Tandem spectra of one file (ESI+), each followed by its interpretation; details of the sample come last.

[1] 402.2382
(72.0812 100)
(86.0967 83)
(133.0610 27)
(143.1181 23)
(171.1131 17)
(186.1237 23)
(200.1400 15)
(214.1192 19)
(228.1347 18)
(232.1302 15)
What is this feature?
Fragments with one fitting formula: 171.1131 C8H15N2O2+, 143.1181 C7H15N2O+, 86.0967 C5H12N+, 72.0812 C4H10N+. Ranked ion formulas (unconfirmed): C22H32N3O4+, score 0.09. tR 1.4 min.

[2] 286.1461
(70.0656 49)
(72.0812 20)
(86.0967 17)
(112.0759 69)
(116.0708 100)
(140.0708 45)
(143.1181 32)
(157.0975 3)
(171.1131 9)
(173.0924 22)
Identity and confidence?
Fragments with one fitting formula: 140.0708 C7H10NO2+, 116.0708 C5H10NO2+, 112.0759 C6H10NO+, 86.0967 C5H12N+, 72.0812 C4H10N+, 70.0656 C4H8N+. tR 1.1 min.

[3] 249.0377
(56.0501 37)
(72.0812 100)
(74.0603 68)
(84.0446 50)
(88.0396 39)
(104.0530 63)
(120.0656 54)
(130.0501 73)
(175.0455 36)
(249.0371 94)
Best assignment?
Fragments with one fitting formula: 130.0501 C5H8NO3+, 120.0656 C4H10NO3+, 88.0396 C3H6NO2+, 84.0446 C4H6NO+, 74.0603 C3H8NO+, 72.0812 C4H10N+, 56.0501 C3H6N+. tR 0.8 min.

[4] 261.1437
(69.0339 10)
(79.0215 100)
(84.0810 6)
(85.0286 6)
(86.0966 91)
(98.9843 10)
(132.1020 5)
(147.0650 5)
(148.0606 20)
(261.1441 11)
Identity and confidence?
Tentative composition C11H21N2O5+. A better scan would help confirm this. tR 0.7 min.
Peak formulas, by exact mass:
  m/z 261.1441 C11H21N2O5+ precursor
  m/z 148.0606 C5H10NO4+ loss of C6H11NO
  m/z 147.0650 C6H11O4+ loss of C5H10N2O
  m/z 132.1020 C6H14NO2+ loss of C5H7NO3
  m/z 86.0966 C5H12N+ loss of C6H9NO5
  m/z 85.0286 C4H5O2+ loss of C7H16N2O3
  m/z 84.0810 C5H10N+ loss of C6H11NO5
  m/z 69.0339 C4H5O+ loss of C7H16N2O4

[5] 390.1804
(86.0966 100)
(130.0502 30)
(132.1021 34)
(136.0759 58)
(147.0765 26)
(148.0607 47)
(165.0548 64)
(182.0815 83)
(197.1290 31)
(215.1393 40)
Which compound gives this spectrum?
Fragments with one fitting formula: 148.0607 C5H10NO4+, 147.0765 C5H11N2O3+, 136.0759 C8H10NO+, 132.1021 C6H14NO2+, 130.0502 C5H8NO3+, 86.0966 C5H12N+. tR 0.9 min.

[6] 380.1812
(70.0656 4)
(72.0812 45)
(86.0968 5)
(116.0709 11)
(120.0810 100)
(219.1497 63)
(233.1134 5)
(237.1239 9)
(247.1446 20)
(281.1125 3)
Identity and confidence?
Tentatively Val-Phe-Asp, CC(C)C(N)C(=O)NC(Cc1ccccc1)C(=O)NC(CC(=O)O)C(=O)O or a related isomer (C18H25N3O6, [M+H]+). tR 1.4 min.
Peak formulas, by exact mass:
  m/z 247.1446 C14H19N2O2+ loss of C4H7NO4
  m/z 237.1239 C12H17N2O3+ loss of C6H9NO3
  m/z 233.1134 C9H17N2O5+ loss of C9H9NO
  m/z 219.1497 C13H19N2O+ loss of C5H7NO5
  m/z 120.0810 C8H10N+
  m/z 116.0709 C5H10NO2+
  m/z 86.0968 C5H12N+
  m/z 72.0812 C4H10N+
Candidates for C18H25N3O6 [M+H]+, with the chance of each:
  Val-Phe-Asp, CC(C)C(N)C(=O)NC(Cc1ccccc1)C(=O)NC(CC(=O)O)C(=O)O (62%)
  not listed (38%)

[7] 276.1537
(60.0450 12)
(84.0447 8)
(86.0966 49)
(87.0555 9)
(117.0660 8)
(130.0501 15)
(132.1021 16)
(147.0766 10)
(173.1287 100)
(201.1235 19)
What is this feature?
Fragments with one fitting formula: 173.1287 C8H17N2O2+, 147.0766 C5H11N2O3+, 132.1021 C6H14NO2+, 130.0501 C5H8NO3+, 117.0660 C4H9N2O2+, 87.0555 C3H7N2O+, 86.0966 C5H12N+, 60.0450 C2H6NO+. tR 0.9 min.

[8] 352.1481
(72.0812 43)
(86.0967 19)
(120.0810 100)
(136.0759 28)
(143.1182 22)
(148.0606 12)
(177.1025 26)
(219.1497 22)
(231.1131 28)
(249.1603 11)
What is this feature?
Tentative composition C14H23N3NaO6+. The call may need more than this one scan. tR 1.3 min.
Peak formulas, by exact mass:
  m/z 231.1131 C13H15N2O2+ loss of CH8NNaO4
  m/z 219.1497 C13H19N2O+ loss of CH4NNaO5
  m/z 177.1025 C10H13N2O+ loss of C4H10NNaO5
  m/z 148.0606 C5H10NO4+
  m/z 143.1182 C7H15N2O+
  m/z 136.0759 C8H10NO+
  m/z 120.0810 C8H10N+
  m/z 86.0967 C5H12N+
  m/z 72.0812 C4H10N+

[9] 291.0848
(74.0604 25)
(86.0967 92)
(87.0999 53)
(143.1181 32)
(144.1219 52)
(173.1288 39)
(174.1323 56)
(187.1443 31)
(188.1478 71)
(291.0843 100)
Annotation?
Fragments with one fitting formula: 143.1181 C7H15N2O+, 86.0967 C5H12N+, 74.0604 C3H8NO+. tR 0.9 min.

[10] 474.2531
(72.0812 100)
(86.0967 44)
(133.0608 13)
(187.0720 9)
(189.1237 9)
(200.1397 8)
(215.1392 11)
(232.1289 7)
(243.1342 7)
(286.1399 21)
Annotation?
Fragments with one fitting formula: 86.0967 C5H12N+, 72.0812 C4H10N+. tR 1.3 min.

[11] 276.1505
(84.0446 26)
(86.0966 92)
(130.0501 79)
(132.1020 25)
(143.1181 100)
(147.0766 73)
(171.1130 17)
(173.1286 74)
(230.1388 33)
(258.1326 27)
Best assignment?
Fragments with one fitting formula: 173.1286 C8H17N2O2+, 171.1130 C8H15N2O2+, 143.1181 C7H15N2O+, 86.0966 C5H12N+. tR 0.9 min.

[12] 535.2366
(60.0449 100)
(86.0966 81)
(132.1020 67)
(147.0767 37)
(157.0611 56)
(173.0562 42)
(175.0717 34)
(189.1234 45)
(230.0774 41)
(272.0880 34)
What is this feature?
Fragments with one fitting formula: 173.0562 C6H9N2O4+, 157.0611 C6H9N2O3+, 147.0767 C5H11N2O3+, 132.1020 C6H14NO2+, 86.0966 C5H12N+, 60.0449 C2H6NO+. tR 1.3 min.

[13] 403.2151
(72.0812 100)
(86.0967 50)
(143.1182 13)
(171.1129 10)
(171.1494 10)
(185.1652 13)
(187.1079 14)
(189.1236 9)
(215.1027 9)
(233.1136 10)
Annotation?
Fragments with one fitting formula: 171.1494 C9H19N2O+, 171.1129 C8H15N2O2+, 143.1182 C7H15N2O+, 86.0967 C5H12N+, 72.0812 C4H10N+. tR 1.1 min.

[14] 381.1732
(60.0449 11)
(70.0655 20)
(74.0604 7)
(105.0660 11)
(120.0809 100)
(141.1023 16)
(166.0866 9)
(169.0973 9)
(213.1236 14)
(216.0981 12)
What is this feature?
Fragments with one fitting formula: 169.0973 C8H13N2O2+, 141.1023 C7H13N2O+, 120.0809 C8H10N+, 105.0660 C3H9N2O2+, 74.0604 C3H8NO+, 70.0655 C4H8N+, 60.0449 C2H6NO+. tR 1.4 min.

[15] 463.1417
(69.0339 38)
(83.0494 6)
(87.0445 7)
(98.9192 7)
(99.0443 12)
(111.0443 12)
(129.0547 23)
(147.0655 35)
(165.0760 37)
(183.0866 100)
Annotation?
Fragments with one fitting formula: 165.0760 C6H13O5+, 147.0655 C6H11O4+, 129.0547 C6H9O3+, 111.0443 C6H7O2+, 99.0443 C5H7O2+, 87.0445 C4H7O2+, 83.0494 C5H7O+, 69.0339 C4H5O+. Ranked ion formulas (unconfirmed): C14H27N2O15+, score 0.18; C15H31N2O10S2+, score 0.10; C23H27O8S+, score 0.09. tR 0.8 min.

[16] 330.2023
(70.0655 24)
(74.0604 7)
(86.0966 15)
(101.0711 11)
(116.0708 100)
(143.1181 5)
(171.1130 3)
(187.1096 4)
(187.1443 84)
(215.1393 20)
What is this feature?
C15H28N3O5+; most likely C15H27N3O5 as [M+H]+. No structure assigned. tR 1.5 min.
Peak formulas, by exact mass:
  m/z 215.1393 C10H19N2O3+ loss of C5H9NO2
  m/z 187.1443 C9H19N2O2+ loss of C6H9NO3
  m/z 143.1181 C7H15N2O+ loss of C8H13NO4
  m/z 116.0708 C5H10NO2+
  m/z 101.0711 C4H9N2O+
  m/z 86.0966 C5H12N+
  m/z 74.0604 C3H8NO+
  m/z 70.0655 C4H8N+
Candidates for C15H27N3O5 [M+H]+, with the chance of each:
  Thr-Ile-Pro, CCC(C)C(NC(=O)C(N)C(C)O)C(=O)N1CCCC1C(=O)O (17%)
  Thr-Leu-Pro, CC(C)CC(NC(=O)C(N)C(C)O)C(=O)N1CCCC1C(=O)O (9%)
  not listed (74%)

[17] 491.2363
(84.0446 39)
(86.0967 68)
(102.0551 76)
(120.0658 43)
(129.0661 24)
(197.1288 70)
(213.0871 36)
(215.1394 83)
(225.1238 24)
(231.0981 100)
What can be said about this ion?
Fragments with one fitting formula: 129.0661 C5H9N2O2+, 120.0658 C4H10NO3+, 102.0551 C4H8NO2+, 86.0967 C5H12N+, 84.0446 C4H6NO+. Ranked ion formulas (unconfirmed): C20H35N4O10+, score 0.08. tR 1.2 min.

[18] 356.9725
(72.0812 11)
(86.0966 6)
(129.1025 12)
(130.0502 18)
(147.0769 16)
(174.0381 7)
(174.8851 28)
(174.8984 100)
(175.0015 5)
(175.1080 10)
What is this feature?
Fragments with one fitting formula: 147.0769 C5H11N2O3+, 130.0502 C5H8NO3+, 129.1025 C6H13N2O+, 86.0966 C5H12N+, 72.0812 C4H10N+. tR 0.8 min.

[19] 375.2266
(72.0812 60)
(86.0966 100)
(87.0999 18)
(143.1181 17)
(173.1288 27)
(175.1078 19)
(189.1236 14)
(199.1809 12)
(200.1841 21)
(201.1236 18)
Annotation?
Fragments with one fitting formula: 173.1288 C8H17N2O2+, 143.1181 C7H15N2O+, 86.0966 C5H12N+, 72.0812 C4H10N+. tR 1.5 min.

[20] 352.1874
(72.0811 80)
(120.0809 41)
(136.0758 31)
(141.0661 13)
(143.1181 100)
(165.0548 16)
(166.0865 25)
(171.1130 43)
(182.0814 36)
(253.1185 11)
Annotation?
Tentatively Val-Ala-Tyr, CC(NC(=O)C(N)C(C)C)C(=O)NC(Cc1ccc(O)cc1)C(=O)O or a related isomer (C17H25N3O5, [M+H]+). tR 1.5 min.
Peak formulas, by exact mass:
  m/z 253.1185 C12H17N2O4+ loss of C5H9NO
  m/z 182.0814 C9H12NO3+ loss of C8H14N2O2
  m/z 171.1130 C8H15N2O2+ loss of C9H11NO3
  m/z 166.0865 C9H12NO2+ loss of C8H14N2O3
  m/z 165.0548 C9H9O3+ loss of C8H17N3O2
  m/z 143.1181 C7H15N2O+
  m/z 141.0661 C6H9N2O2+
  m/z 136.0758 C8H10NO+
  m/z 120.0809 C8H10N+
  m/z 72.0811 C4H10N+
Candidates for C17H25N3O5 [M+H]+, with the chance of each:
  Val-Ala-Tyr, CC(NC(=O)C(N)C(C)C)C(=O)NC(Cc1ccc(O)cc1)C(=O)O (36%)
  Ala-Val-Tyr, CC(N)C(=O)NC(C(=O)NC(Cc1ccc(O)cc1)C(=O)O)C(C)C (3%)
  not listed (61%)

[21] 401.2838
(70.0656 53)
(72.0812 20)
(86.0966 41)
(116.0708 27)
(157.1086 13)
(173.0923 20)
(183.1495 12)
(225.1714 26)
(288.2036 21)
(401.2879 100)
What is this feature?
Ranked ion formulas (unconfirmed): C21H41N2O3S+, score 0.57. If right, neutral C21H40N2O3S, [M+H]+. Under C21H41N2O3S+: assigned ions: 183.1495 C10H19N2O+, 173.0923 C7H13N2O3+, 116.0708 C5H10NO2+, 86.0966 C5H12N+, 72.0812 C4H10N+, 70.0656 C4H8N+. tR 1.3 min.

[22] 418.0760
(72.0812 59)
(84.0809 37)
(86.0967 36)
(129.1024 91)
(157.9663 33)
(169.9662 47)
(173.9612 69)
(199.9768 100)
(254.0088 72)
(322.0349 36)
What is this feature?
Probably not a sample metabolite as such: iron adduct ion, FeC12H26O12+. A better scan would help confirm this. tR 0.8 min.

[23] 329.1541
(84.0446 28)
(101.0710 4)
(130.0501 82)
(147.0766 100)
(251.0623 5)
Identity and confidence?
Fragments with one fitting formula: 147.0766 C5H11N2O3+, 130.0501 C5H8NO3+, 84.0446 C4H6NO+. Ranked ion formulas (unconfirmed): C15H25N2O4S+, score 0.12. tR 0.8 min.

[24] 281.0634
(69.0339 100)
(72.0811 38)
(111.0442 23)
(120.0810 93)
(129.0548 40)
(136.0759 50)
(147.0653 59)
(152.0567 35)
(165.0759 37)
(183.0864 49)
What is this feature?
Losses from the precursor: H3PO4 to 183.0864. Fragments with one fitting formula: 147.0653 C6H11O4+, 129.0548 C6H9O3+, 111.0442 C6H7O2+, 72.0811 C4H10N+, 69.0339 C4H5O+. tR 0.8 min.

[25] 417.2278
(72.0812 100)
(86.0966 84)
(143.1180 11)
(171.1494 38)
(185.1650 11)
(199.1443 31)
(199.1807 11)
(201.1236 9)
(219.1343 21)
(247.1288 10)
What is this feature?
Fragments with one fitting formula: 171.1494 C9H19N2O+, 143.1180 C7H15N2O+, 86.0966 C5H12N+, 72.0812 C4H10N+. Ranked ion formulas (unconfirmed): C17H33N6O4S+, score 0.15. tR 1.3 min.

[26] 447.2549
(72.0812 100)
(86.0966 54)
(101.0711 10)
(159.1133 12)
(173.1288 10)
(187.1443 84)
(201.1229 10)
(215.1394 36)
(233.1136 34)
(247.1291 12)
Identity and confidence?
Fragments with one fitting formula: 173.1288 C8H17N2O2+, 159.1133 C7H15N2O2+, 101.0711 C4H9N2O+, 86.0966 C5H12N+, 72.0812 C4H10N+. tR 1.4 min.

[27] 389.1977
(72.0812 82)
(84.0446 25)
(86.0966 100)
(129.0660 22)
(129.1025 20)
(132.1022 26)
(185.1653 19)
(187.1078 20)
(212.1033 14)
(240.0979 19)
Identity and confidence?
Fragments with one fitting formula: 132.1022 C6H14NO2+, 129.1025 C6H13N2O+, 129.0660 C5H9N2O2+, 86.0966 C5H12N+, 84.0446 C4H6NO+, 72.0812 C4H10N+. Ranked ion formulas (unconfirmed): C15H29N6O4S+, score 0.22. tR 1.2 min.

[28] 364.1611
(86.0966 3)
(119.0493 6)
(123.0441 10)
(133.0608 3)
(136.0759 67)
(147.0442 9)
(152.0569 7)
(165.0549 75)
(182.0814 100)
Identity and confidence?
Fragments with one fitting formula: 136.0759 C8H10NO+, 123.0441 C7H7O2+. tR 0.9 min.

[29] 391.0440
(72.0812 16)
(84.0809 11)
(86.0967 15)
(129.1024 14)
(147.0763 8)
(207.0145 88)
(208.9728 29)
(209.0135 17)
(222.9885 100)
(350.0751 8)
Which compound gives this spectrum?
Fragments with one fitting formula: 147.0763 C5H11N2O3+, 129.1024 C6H13N2O+, 86.0967 C5H12N+, 84.0809 C5H10N+, 72.0812 C4H10N+. tR 0.7 min.

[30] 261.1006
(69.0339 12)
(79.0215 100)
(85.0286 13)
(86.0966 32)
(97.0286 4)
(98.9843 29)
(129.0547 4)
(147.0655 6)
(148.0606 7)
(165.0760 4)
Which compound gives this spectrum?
Fragments with one fitting formula: 86.0966 C5H12N+, 85.0286 C4H5O2+, 69.0339 C4H5O+. tR 0.7 min.

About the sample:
MS platform: Q Exactive
Extract: methanol-water 1:1
Material: Lettuce
Method: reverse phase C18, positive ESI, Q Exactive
Dataset: Burger ingredients common human diet
Tags: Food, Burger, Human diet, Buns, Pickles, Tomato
